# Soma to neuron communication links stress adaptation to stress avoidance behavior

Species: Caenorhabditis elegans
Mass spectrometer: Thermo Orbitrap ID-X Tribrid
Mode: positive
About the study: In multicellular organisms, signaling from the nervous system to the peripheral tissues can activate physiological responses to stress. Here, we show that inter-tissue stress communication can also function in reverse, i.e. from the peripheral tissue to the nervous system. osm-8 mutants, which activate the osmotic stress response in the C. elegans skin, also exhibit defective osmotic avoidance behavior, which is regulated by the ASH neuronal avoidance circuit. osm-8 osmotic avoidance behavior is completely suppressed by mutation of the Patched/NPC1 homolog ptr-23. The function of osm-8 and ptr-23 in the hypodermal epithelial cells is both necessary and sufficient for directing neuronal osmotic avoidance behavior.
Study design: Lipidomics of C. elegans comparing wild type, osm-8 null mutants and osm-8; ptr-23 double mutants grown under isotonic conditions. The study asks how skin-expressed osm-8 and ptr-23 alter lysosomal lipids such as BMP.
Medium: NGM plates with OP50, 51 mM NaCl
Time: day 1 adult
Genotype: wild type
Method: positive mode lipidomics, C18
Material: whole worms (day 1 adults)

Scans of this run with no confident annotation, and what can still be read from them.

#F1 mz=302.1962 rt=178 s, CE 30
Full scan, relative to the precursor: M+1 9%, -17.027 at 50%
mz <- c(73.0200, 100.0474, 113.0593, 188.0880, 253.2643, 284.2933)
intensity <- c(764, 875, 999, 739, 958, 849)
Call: Ion formula probably C15H28NO5+. Some main peaks are unassigned, so the spectrum may be mixed.

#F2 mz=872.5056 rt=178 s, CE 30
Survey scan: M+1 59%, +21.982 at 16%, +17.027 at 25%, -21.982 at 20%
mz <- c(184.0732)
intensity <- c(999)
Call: Ion formula probably C46H76NNaO11P+. This ion alone may not settle the call.

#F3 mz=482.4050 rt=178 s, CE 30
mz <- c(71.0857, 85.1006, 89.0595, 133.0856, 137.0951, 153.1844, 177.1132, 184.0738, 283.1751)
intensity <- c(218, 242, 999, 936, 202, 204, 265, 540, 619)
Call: Fragments with one fitting formula: 133.0856 C6H13O3+, 89.0595 C4H9O2+, 85.1006 C6H13+, 71.0857 C5H11+. Formula: undetermined. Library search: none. The spectrum may be mixed.

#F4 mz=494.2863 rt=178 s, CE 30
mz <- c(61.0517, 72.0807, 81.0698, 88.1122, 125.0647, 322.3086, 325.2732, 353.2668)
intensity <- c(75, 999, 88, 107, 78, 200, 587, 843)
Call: Mass differences fit C2H8NO4P to 353.2668. Fragments with one fitting formula: 88.1122 C5H14N+, 81.0698 C6H9+, 72.0807 C4H10N+. Candidate ion formulas, none certain: C25H40N3O7+ (83% of fragment height). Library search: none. The spectrum may be mixed.

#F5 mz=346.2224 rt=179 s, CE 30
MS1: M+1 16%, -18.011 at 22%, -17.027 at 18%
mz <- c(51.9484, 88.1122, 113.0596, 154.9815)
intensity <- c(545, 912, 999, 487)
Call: Ion formula probably C17H32NO6+.
Peaks: 88.1122 C5H14N+ | 113.0596 C6H9O2+
Chance of each structure for C17H28O6 [M+NH4]+: C=CC(=O)OCCCOCC(C)(C)COCCCOC(=O)C=C 0.18 | none of these 0.82

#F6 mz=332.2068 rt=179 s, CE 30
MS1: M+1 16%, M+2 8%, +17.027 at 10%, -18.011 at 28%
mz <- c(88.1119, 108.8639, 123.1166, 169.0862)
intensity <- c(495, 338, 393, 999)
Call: Ion formula probably C16H30NO6+. A better scan would help confirm this.
Peaks: 88.1119 C5H14N+ | 123.1166 C9H15+ | 169.0862 C9H13O3+ loss of C7H17NO3

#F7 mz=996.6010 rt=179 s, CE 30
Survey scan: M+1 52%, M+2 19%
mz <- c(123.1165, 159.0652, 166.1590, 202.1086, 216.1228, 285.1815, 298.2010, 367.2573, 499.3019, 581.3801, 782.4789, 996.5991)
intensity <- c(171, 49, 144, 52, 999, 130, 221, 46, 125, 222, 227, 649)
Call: Fragments with one fitting formula: 166.1590 C11H20N+, 123.1165 C9H15+. Formula: undetermined. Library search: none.

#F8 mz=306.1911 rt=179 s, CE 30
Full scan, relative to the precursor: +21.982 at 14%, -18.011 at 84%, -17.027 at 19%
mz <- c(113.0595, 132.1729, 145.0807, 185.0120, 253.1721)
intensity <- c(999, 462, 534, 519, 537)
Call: Ion formula probably C14H28NO6+. Some main peaks are unassigned, so the spectrum may be mixed.

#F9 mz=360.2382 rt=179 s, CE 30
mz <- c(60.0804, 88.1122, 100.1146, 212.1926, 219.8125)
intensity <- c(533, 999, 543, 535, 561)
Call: Composition C18H34NO6+; not identified further. A better scan would help confirm this. Some main peaks are unassigned, so the spectrum may be mixed. The spectrum may be mixed.

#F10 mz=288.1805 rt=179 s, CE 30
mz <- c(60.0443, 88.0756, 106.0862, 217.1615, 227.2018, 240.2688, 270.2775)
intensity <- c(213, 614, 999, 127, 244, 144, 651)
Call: Ion formula probably C14H26NO5+. The spectrum may be mixed.
Peaks: 60.0443 C2H6NO+ | 88.0756 C4H10NO+ | 106.0862 C4H12NO2+ loss of C10H14O3

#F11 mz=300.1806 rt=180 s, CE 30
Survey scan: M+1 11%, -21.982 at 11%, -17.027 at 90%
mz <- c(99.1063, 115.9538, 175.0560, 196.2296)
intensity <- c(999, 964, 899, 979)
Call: Ion formula probably C15H26NO5+. A better scan would help confirm this. Some main peaks are unassigned, so the spectrum may be mixed.

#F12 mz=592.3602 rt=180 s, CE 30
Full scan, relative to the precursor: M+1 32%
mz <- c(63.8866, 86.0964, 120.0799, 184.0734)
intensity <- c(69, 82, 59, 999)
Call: Ion formula probably C29H55NO9P+. Class: Glycerophospholipids.
Peaks: 86.0964 C5H12N+ | 120.0799 C8H10N+ | 184.0734 C5H15NO4P+

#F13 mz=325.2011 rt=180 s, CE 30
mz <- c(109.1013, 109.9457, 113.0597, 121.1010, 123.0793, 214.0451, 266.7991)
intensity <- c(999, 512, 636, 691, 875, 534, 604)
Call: Composition C18H29O5+; not identified further. A better scan would help confirm this. The spectrum may be mixed.
Peaks: 109.1013 C8H13+ | 113.0597 C6H9O2+ | 121.1010 C9H13+ | 123.0793 C8H11O+
Chance of each structure for C18H28O5 [M+H]+: C=C(C)OC1OC2OC3(C)CCC4C(C)CCC(C1C)C24OO3 0.04 | CC(=O)CC1OC2OC3(C)CCC4C(C)CCC(C1C)C24OO3 0.03 | C=CCCCC1COCC1OC(=O)CC(C(=O)O)C1CCCC1 0.03 | none of these 0.90

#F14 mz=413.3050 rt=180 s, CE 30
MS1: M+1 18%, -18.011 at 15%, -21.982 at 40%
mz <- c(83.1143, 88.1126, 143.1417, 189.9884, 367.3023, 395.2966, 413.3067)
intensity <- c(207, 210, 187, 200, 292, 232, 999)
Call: Ion formula probably C27H41O3+. This ion alone may not settle the call.

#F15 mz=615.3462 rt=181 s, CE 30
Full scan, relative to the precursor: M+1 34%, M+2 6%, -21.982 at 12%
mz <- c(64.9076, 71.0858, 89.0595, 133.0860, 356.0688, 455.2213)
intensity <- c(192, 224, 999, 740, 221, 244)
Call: Fragments with one fitting formula: 133.0860 C6H13O3+, 89.0595 C4H9O2+, 71.0858 C5H11+. Formula: undetermined. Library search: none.

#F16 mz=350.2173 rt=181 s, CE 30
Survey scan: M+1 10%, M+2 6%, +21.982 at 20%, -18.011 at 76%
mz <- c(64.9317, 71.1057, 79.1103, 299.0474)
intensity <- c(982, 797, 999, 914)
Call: Ion formula probably C16H32NO7+. A better scan would help confirm this. Some main peaks are unassigned, so the spectrum may be mixed.

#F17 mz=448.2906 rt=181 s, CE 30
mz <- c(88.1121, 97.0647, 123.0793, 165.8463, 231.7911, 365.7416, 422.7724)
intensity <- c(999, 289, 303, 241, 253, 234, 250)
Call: Fragments with one fitting formula: 97.0647 C6H9O+, 88.1121 C5H14N+. Formula: undetermined. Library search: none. The spectrum may be mixed.

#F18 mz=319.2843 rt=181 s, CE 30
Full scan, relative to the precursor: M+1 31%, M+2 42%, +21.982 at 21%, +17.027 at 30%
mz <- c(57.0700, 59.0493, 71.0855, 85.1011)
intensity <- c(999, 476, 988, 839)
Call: Tentatively Triethylene Glycol Monododecyl Ether, CCCCCCCCCCCCOCCOCCOCCO or a related isomer (C18H38O4, [M+H]+).
Peaks: 57.0700 C4H9+ | 59.0493 C3H7O+ | 71.0855 C5H11+ | 85.1011 C6H13+
Chance of each structure for C18H38O4 [M+H]+: Triethylene Glycol Monododecyl Ether, CCCCCCCCCCCCOCCOCCOCCO 0.28 | none of these 0.72

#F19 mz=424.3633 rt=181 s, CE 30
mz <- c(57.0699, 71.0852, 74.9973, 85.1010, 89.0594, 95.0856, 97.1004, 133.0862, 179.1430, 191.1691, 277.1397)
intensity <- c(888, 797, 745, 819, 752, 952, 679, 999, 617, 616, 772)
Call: Likely Laureth-5, CCCCCCCCCCCCOCCOCCOCCOCCOCCO or a close isomer (C22H46O6, [M+NH4]+). The spectrum may be mixed.
Peaks: 57.0699 C4H9+ | 71.0852 C5H11+ | 85.1010 C6H13+ | 95.0856 C7H11+ | 97.1004 C7H13+ | 179.1430 C12H19O+
Chance of each structure for C22H46O6 [M+NH4]+: Laureth-5, CCCCCCCCCCCCOCCOCCOCCOCCOCCO 0.71 | none of these 0.29

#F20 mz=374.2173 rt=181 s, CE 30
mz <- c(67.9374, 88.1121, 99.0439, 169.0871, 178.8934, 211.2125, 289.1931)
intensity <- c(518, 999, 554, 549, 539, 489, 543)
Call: Ion formula probably C18H32NO7+. A better scan would help confirm this. The spectrum may be mixed.

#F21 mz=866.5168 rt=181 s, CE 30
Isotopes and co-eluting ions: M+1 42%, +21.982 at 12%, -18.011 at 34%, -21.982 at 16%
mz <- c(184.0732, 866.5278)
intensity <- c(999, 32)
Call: Ion formula probably C46H77NO12P+.
Peaks: 184.0732 C5H15NO4P+
Chance of each structure for C46H76NO12P [M+H]+: CCC=CCC(O)C=CC=CC=CC=CC(O)C(O)CCCC(=O)OCC(COP(=O)([O-])OCC[N+](C)(C)C)OC(=O)CCCCCCCCc1oc(CCC)c(C)c1C 0.22 | CCC=CCC(O)C=CC=CC=CC=CC(O)C(O)CCCC(=O)OC(COC(=O)CCCCCCCCc1oc(CCC)c(C)c1C)COP(=O)([O-])OCC[N+](C)(C)C 0.20 | none of these 0.58

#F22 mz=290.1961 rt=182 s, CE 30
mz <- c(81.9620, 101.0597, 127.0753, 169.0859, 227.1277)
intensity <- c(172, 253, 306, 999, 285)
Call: Ion formula probably C14H28NO5+. A better scan would help confirm this. Some main peaks are unassigned, so the spectrum may be mixed. The spectrum may be mixed.
